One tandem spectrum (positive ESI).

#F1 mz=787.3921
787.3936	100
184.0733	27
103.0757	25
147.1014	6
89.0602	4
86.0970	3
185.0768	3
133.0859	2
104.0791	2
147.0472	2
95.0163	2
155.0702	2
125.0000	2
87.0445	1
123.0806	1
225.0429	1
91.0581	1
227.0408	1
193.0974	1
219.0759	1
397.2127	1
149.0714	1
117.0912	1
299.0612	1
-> Low-mass fragments fit 89.0602 C4H9O2+, 87.0445 C4H7O2+, 86.0970 C5H12N+. Often a marker: 89.0602 (polyethylene glycol unit); isomers are possible. Elutes at 8.5 min.

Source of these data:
Sample origin: Homo sapiens
Instrument: Q Exactive
Preparation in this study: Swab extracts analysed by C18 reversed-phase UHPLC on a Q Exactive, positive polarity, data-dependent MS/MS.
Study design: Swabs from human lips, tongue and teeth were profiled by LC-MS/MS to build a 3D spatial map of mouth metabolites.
Material: mouth swab
Method: C18 RP-UHPLC, Q Exactive, positive mode
Data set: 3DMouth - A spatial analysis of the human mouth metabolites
Tags: Human, Swab, Mouth, Teeth
Repository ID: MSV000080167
